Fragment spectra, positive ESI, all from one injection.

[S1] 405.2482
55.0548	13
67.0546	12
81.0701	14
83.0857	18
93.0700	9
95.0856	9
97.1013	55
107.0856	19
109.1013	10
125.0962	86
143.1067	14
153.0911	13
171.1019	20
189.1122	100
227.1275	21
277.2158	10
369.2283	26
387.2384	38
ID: Tentative composition C20H37O8+. Observed at 4.1 min.
Assigned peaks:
- 387.2384 C20H35O7+ loss of H2O
- 369.2283 C20H33O6+ loss of 2 H2O
- 277.2158 C18H29O2+ loss of C2H8O6
- 227.1275 C12H19O4+ loss of C8H18O4
- 189.1122 C9H17O4+
- 171.1019 C9H15O3+
- 153.0911 C9H13O2+
- 143.1067 C8H15O2+
- 125.0962 C8H13O+
- 109.1013 C8H13+
- 107.0856 C8H11+
- 97.1013 C7H13+
- 95.0856 C7H11+
- 93.0700 C7H9+
- 83.0857 C6H11+
- 81.0701 C6H9+
- 67.0546 C5H7+
- 55.0548 C4H7+

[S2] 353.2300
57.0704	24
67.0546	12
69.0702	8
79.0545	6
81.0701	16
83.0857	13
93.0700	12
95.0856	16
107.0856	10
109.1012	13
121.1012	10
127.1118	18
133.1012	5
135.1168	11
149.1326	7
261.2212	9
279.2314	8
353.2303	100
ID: Tentative composition C20H33O5+. This scan alone may not settle the call. (p = 0.80). Observed at 4.2 min.
Assigned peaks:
- 353.2303 precursor
- 279.2314 C18H31O2+ loss of C2H2O3
- 261.2212 C18H29O+ loss of C2H4O4
- 149.1326 C11H17+
- 127.1118 C8H15O+
- 109.1012 C8H13+
- 107.0856 C8H11+
- 95.0856 C7H11+
- 93.0700 C7H9+
- 83.0857 C6H11+
- 81.0701 C6H9+
- 79.0545 C6H7+
- 69.0702 C5H9+
- 67.0546 C5H7+
- 57.0704 C4H9+

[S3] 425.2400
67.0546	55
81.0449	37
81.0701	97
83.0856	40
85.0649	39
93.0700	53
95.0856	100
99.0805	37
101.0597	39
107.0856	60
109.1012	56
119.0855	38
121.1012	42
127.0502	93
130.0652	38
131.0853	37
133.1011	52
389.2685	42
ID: By mass alone: 131.0853 C10H11+, 130.0652 C9H8N+, 119.0855 C9H11+, 109.1012 C8H13+, 107.0856 C8H11+, 95.0856 C7H11+, 93.0700 C7H9+, 83.0856 C6H11+, 81.0701 C6H9+, 81.0449 C4H5N2+, 67.0546 C5H7+. Commonly read as 130.0652 (indole methylene), though other structures fit. Observed at 4.3 min.

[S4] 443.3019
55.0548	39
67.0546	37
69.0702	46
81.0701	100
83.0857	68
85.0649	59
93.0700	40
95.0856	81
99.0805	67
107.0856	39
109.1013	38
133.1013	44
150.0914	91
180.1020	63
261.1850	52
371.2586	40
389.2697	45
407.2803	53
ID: Tentative composition C24H43O7+. This scan alone may not settle the call. (p = 0.64). Observed at 4.2 min.
Assigned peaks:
- 407.2803 C24H39O5+ loss of 2 H2O
- 389.2697 C24H37O4+ loss of 3 H2O
- 371.2586 C24H35O3+ loss of H8O4
- 109.1013 C8H13+
- 107.0856 C8H11+
- 99.0805 C6H11O+
- 95.0856 C7H11+
- 93.0700 C7H9+
- 85.0649 C5H9O+
- 83.0857 C6H11+
- 81.0701 C6H9+
- 69.0702 C5H9+
- 67.0546 C5H7+
- 55.0548 C4H7+

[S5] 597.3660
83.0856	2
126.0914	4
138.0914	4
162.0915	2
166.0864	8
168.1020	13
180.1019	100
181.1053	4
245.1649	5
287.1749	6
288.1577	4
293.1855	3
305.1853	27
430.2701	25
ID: [M+H]+ of C33H48N4O6; best candidate, uncertain: Stercobilinogen, CCC1C(=O)NC(Cc2[nH]c(Cc3[nH]c(CC4NC(=O)C(C)C4CC)c(C)c3CCC(=O)O)c(CCC(=O)O)c2C)C1C. Likely class: Tetrapyrroles and derivatives. (p = 0.60). Observed at 3.9 min.
Assigned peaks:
- 430.2701 C24H36N3O4+ loss of C9H13NO2
- 305.1853 C17H25N2O3+
- 287.1749 C17H23N2O2+
- 245.1649 C15H21N2O+
- 180.1019 C10H14NO2+
- 168.1020 C9H14NO2+
- 166.0864 C9H12NO2+
- 138.0914 C8H12NO+
- 126.0914 C7H12NO+
Possible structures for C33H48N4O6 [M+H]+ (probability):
- 0.60 Stercobilinogen, CCC1C(=O)NC(Cc2[nH]c(Cc3[nH]c(CC4NC(=O)C(C)C4CC)c(C)c3CCC(=O)O)c(CCC(=O)O)c2C)C1C
- 0.40 other

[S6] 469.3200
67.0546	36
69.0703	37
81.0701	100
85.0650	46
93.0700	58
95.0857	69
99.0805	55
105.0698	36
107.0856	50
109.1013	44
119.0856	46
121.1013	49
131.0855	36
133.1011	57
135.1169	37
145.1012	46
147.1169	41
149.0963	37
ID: Tentative formulas, best first: C32H41N2O+ (score 0.14, explains 100%). By mass alone: 147.1169 C11H15+, 145.1012 C11H13+, 131.0855 C10H11+, 119.0856 C9H11+, 109.1013 C8H13+, 107.0856 C8H11+, 105.0698 C8H9+, 95.0857 C7H11+, 93.0700 C7H9+, 81.0701 C6H9+, 69.0703 C5H9+, 67.0546 C5H7+. Observed at 4.2 min.

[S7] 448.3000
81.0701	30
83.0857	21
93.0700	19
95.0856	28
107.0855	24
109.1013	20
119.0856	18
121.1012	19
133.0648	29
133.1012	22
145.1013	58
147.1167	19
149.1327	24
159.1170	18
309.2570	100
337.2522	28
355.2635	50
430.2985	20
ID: By mass alone: 159.1170 C12H15+, 149.1327 C11H17+, 147.1167 C11H15+, 145.1013 C11H13+, 119.0856 C9H11+, 109.1013 C8H13+, 107.0855 C8H11+, 95.0856 C7H11+, 93.0700 C7H9+, 83.0857 C6H11+, 81.0701 C6H9+. Observed at 4.2 min.

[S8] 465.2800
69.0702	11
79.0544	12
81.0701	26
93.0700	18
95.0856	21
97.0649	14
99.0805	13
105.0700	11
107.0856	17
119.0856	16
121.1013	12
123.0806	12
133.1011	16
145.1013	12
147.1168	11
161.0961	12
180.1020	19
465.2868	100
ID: Tentative formulas, best first: C21H41N2O9+ (score 0.45, explains 100%). By mass alone: 147.1168 C11H15+, 145.1013 C11H13+, 119.0856 C9H11+, 107.0856 C8H11+, 105.0700 C8H9+, 95.0856 C7H11+, 93.0700 C7H9+, 81.0701 C6H9+, 79.0544 C6H7+, 69.0702 C5H9+. Observed at 4.1 min.

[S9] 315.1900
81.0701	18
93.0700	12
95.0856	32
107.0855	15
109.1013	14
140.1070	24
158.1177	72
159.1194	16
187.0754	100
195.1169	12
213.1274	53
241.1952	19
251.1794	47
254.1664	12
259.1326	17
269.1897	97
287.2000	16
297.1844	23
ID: By mass alone: 109.1013 C8H13+, 107.0855 C8H11+, 95.0856 C7H11+, 93.0700 C7H9+, 81.0701 C6H9+. Observed at 4.1 min.

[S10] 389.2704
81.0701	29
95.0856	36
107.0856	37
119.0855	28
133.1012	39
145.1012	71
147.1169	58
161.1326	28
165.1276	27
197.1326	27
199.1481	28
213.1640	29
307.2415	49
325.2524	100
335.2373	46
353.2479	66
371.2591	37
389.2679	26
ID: The ion is C24H37O4+. Likely class: Steroids and steroid derivatives. This scan alone may not settle the call. (p = 0.93). Observed at 3.9 min.
Assigned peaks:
- 389.2679 precursor
- 371.2591 C24H35O3+ loss of H2O
- 353.2479 C24H33O2+ loss of 2 H2O
- 335.2373 C24H31O+ loss of 3 H2O
- 325.2524 C23H33O+ loss of CH2O2 + H2O
- 307.2415 C23H31+ loss of CH6O4
- 213.1640 C16H21+ loss of C8H16O4
- 199.1481 C15H19+ loss of C9H18O4
- 197.1326 C15H17+ loss of C9H20O4
- 165.1276 C11H17O+
- 161.1326 C12H17+
- 147.1169 C11H15+
- 145.1012 C11H13+
- 119.0855 C9H11+
- 107.0856 C8H11+
- 95.0856 C7H11+
- 81.0701 C6H9+

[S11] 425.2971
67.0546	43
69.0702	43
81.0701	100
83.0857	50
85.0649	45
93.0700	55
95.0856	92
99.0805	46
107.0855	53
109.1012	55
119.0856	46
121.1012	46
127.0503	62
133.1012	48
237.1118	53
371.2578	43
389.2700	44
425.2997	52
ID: By mass alone: 119.0856 C9H11+, 109.1012 C8H13+, 107.0855 C8H11+, 95.0856 C7H11+, 93.0700 C7H9+, 83.0857 C6H11+, 81.0701 C6H9+, 69.0702 C5H9+, 67.0546 C5H7+. Observed at 4.2 min.

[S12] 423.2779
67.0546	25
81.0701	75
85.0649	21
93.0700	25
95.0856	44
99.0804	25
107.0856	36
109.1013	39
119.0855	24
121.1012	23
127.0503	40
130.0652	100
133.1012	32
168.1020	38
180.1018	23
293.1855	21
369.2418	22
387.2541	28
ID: By mass alone: 130.0652 C9H8N+, 119.0855 C9H11+, 109.1013 C8H13+, 107.0856 C8H11+, 95.0856 C7H11+, 93.0700 C7H9+, 81.0701 C6H9+, 67.0546 C5H7+. Commonly read as 130.0652 (indole methylene), though other structures fit. Observed at 4.3 min.

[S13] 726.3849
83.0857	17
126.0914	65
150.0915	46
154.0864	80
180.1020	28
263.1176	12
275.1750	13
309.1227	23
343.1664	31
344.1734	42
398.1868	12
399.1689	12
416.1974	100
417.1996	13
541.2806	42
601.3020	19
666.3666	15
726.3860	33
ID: Neutral losses: C2H4O2 to 666.3666. By mass alone: 83.0857 C6H11+. Observed at 4.3 min.

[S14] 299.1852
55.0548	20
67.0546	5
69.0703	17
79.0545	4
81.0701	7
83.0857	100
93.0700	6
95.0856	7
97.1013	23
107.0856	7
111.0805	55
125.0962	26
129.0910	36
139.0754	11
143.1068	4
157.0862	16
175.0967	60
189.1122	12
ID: Tentative composition C16H27O5+. (p = 0.81). Observed at 4.2 min.
Assigned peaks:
- 189.1122 C9H17O4+ loss of C7H10O
- 175.0967 C8H15O4+ loss of C8H12O
- 157.0862 C8H13O3+ loss of C8H14O2
- 143.1068 C8H15O2+ loss of C8H12O3
- 139.0754 C8H11O2+ loss of C8H16O3
- 129.0910 C7H13O2+ loss of C9H14O3
- 125.0962 C8H13O+ loss of C8H14O4
- 111.0805 C7H11O+ loss of C9H16O4
- 107.0856 C8H11+ loss of C8H16O5
- 97.1013 C7H13+
- 95.0856 C7H11+
- 93.0700 C7H9+
- 83.0857 C6H11+
- 81.0701 C6H9+
- 79.0545 C6H7+
- 69.0703 C5H9+
- 67.0546 C5H7+
- 55.0548 C4H7+

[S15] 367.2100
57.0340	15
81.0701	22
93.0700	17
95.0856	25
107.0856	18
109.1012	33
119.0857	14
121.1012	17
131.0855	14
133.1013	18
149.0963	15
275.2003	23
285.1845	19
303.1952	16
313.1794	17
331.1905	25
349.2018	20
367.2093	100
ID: C18H32NaO6+; most likely C18H32O6 as [M+Na]+. No structure assigned. (p = 0.73). Observed at 4.2 min.
Assigned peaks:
- 367.2093 precursor
- 303.1952 C17H28NaO3+ loss of CH2O2 + H2O
- 275.2003 C18H27O2+ loss of H5NaO4
- 149.0963 C10H13O+
- 131.0855 C10H11+
- 119.0857 C9H11+
- 109.1012 C8H13+
- 107.0856 C8H11+
- 95.0856 C7H11+
- 93.0700 C7H9+
- 81.0701 C6H9+
- 57.0340 C3H5O+

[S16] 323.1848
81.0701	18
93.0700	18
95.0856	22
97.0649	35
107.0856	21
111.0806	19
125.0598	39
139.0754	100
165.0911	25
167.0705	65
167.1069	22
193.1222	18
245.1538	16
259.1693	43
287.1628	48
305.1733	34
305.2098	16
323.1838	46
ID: The ion is C18H27O5+. This scan alone may not settle the call. (p = 0.91). Observed at 3.9 min.
Assigned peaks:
- 323.1838 precursor
- 305.1733 C18H25O4+ loss of H2O
- 287.1628 C18H23O3+ loss of 2 H2O
- 259.1693 C17H23O2+ loss of CH2O2 + H2O
- 245.1538 C16H21O2+ loss of C2H6O3
- 193.1222 C12H17O2+ loss of C6H10O3
- 167.1069 C10H15O2+ loss of C8H12O3
- 167.0705 C9H11O3+ loss of C9H16O2
- 165.0911 C10H13O2+ loss of C8H14O3
- 139.0754 C8H11O2+ loss of C10H16O3
- 125.0598 C7H9O2+ loss of C11H18O3
- 111.0806 C7H11O+
- 107.0856 C8H11+
- 97.0649 C6H9O+
- 95.0856 C7H11+
- 93.0700 C7H9+
- 81.0701 C6H9+

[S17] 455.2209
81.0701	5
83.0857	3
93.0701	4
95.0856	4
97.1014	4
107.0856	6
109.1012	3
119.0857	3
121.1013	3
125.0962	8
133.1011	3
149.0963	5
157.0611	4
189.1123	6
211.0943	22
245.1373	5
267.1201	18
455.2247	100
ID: Tentative composition C21H36NaO9+. Observed at 4.0 min.
Assigned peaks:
- 455.2247 precursor
- 267.1201 C12H20NaO5+ loss of C9H16O4
- 211.0943 C9H16NaO4+
- 189.1123 C9H17O4+
- 149.0963 C10H13O+
- 125.0962 C8H13O+
- 119.0857 C9H11+
- 109.1012 C8H13+
- 107.0856 C8H11+
- 97.1014 C7H13+
- 95.0856 C7H11+
- 93.0701 C7H9+
- 83.0857 C6H11+
- 81.0701 C6H9+

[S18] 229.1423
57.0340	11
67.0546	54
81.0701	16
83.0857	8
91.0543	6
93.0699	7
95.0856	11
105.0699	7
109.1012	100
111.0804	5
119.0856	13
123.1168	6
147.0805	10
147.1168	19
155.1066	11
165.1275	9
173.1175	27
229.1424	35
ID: C12H21O4+; most likely C12H20O4 as [M+H]+. No structure assigned. This scan alone may not settle the call. (p = 0.87). Observed at 3.9 min.
Assigned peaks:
- 229.1424 precursor
- 173.1175 C9H17O3+ loss of C3H4O
- 165.1275 C11H17O+ loss of CH2O2 + H2O
- 155.1066 C9H15O2+ loss of C3H6O2
- 147.1168 C11H15+ loss of CH6O4
- 147.0805 C10H11O+ loss of C2H10O3
- 123.1168 C9H15+ loss of C3H6O4
- 119.0856 C9H11+ loss of C3H10O4
- 111.0804 C7H11O+ loss of C5H10O3
- 109.1012 C8H13+ loss of C4H8O4
- 105.0699 C8H9+ loss of C4H12O4
- 95.0856 C7H11+ loss of C5H10O4
- 93.0699 C7H9+ loss of C5H12O4
- 91.0543 C7H7+ loss of C5H14O4
- 83.0857 C6H11+ loss of C6H10O4
- 81.0701 C6H9+ loss of C6H12O4
- 67.0546 C5H7+ loss of C7H14O4
- 57.0340 C3H5O+ loss of C9H16O3

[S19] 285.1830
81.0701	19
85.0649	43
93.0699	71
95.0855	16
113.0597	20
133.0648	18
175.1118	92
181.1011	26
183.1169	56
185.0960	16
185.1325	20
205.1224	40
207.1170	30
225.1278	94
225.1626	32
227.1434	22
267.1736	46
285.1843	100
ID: Tentative composition C19H25O2+. (p = 0.80). Observed at 4.3 min.
Assigned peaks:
- 285.1843 precursor
- 267.1736 C19H23O+ loss of H2O
- 227.1434 C16H19O+ loss of C3H6O
- 225.1626 C17H21+ loss of C2H4O2
- 225.1278 C16H17O+ loss of C3H8O
- 207.1170 C16H15+ loss of C3H10O2
- 205.1224 C13H17O2+ loss of C6H8
- 185.1325 C14H17+ loss of C5H8O2
- 185.0960 C13H13O+ loss of C6H12O
- 183.1169 C14H15+ loss of C5H10O2
- 181.1011 C14H13+ loss of C5H12O2
- 175.1118 C12H15O+ loss of C7H10O
- 133.0648 C9H9O+ loss of C10H16O
- 113.0597 C6H9O2+ loss of C13H16
- 95.0855 C7H11+ loss of C12H14O2
- 93.0699 C7H9+ loss of C12H16O2
- 85.0649 C5H9O+
- 81.0701 C6H9+

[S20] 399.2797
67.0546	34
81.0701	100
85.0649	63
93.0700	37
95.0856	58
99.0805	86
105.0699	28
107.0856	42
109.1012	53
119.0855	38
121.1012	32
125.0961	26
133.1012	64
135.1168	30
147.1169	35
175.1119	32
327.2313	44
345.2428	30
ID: By mass alone: 147.1169 C11H15+, 119.0855 C9H11+, 109.1012 C8H13+, 107.0856 C8H11+, 105.0699 C8H9+, 95.0856 C7H11+, 93.0700 C7H9+, 81.0701 C6H9+, 67.0546 C5H7+. Observed at 4.4 min.

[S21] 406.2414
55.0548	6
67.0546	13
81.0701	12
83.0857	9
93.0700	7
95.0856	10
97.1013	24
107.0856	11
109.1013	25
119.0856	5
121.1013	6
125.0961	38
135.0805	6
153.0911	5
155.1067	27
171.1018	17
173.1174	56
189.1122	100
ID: C19H36NO8+; most likely C19H32O8 as [M+NH4]+. No structure assigned. This scan alone may not settle the call. (p = 0.81). Observed at 4.1 min.
Assigned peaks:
- 189.1122 C9H17O4+
- 173.1174 C9H17O3+
- 171.1018 C9H15O3+
- 155.1067 C9H15O2+
- 153.0911 C9H13O2+
- 135.0805 C9H11O+
- 125.0961 C8H13O+
- 119.0856 C9H11+
- 109.1013 C8H13+
- 107.0856 C8H11+
- 97.1013 C7H13+
- 95.0856 C7H11+
- 93.0700 C7H9+
- 83.0857 C6H11+
- 81.0701 C6H9+
- 67.0546 C5H7+
- 55.0548 C4H7+
Possible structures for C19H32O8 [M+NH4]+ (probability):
- 0.16 9-(8-carboxyoctanoyloxymethoxy)-9-oxononanoic acid, O=C(O)CCCCCCCC(=O)OCOC(=O)CCCCCCCC(=O)O
- 0.03 O=C(O)CCCCCCCC(=O)OC(CCCCCCCC(=O)O)C(=O)O (in silico)
- 0.81 other

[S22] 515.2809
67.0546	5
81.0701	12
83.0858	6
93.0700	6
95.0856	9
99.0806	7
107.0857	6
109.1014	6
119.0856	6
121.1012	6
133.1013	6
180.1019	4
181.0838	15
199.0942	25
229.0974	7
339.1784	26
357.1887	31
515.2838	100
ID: By mass alone: 119.0856 C9H11+, 109.1014 C8H13+, 107.0857 C8H11+, 95.0856 C7H11+, 93.0700 C7H9+, 83.0858 C6H11+, 81.0701 C6H9+, 67.0546 C5H7+. Observed at 4.1 min.

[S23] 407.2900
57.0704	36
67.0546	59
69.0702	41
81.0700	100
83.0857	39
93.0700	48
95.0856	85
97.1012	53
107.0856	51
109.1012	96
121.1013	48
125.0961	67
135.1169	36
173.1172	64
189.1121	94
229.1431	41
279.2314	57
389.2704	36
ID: Tentative formulas, best first: C23H39N2O4+ (score 0.49, explains 92%). By mass alone: 109.1012 C8H13+, 107.0856 C8H11+, 97.1012 C7H13+, 95.0856 C7H11+, 93.0700 C7H9+, 83.0857 C6H11+, 81.0700 C6H9+, 69.0702 C5H9+, 67.0546 C5H7+, 57.0704 C4H9+. Observed at 4.1 min.

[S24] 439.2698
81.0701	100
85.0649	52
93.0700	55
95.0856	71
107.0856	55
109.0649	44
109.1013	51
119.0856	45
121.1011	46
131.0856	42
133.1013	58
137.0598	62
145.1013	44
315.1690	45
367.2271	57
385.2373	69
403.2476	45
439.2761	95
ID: Tentative formulas, best first: C25H35N4O3+ (score 0.18, explains 100%). Neutral losses: 2 H2O to 403.2476, 3 H2O to 385.2373. By mass alone: 145.1013 C11H13+, 131.0856 C10H11+, 119.0856 C9H11+, 109.1013 C8H13+, 107.0856 C8H11+, 95.0856 C7H11+, 93.0700 C7H9+, 81.0701 C6H9+. Observed at 3.9 min.

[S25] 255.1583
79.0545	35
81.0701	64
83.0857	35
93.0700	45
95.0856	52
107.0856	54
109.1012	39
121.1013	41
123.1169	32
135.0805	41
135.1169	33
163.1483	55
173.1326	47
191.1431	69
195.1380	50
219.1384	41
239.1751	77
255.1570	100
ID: Neutral losses: 2 H2O to 219.1384, C2H4O2 to 195.1380, CH2O2 + H2O to 191.1431, C6H10O4 to 109.1012. By mass alone: 163.1483 C12H19+, 123.1169 C9H15+, 109.1012 C8H13+, 107.0856 C8H11+, 95.0856 C7H11+, 93.0700 C7H9+, 83.0857 C6H11+, 81.0701 C6H9+, 79.0545 C6H7+. Observed at 4.2 min.

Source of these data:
Source: Homo sapiens
Mass spectrometer: Q Exactive
Study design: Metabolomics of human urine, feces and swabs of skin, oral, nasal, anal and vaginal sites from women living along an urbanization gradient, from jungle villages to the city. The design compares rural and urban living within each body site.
This injection: method: C18 positive ESI, Q Exactive; material: feces; clinical group: healthy; extract: ethanol-water (9:1)
Study: Amerindians UrbanizationGradient
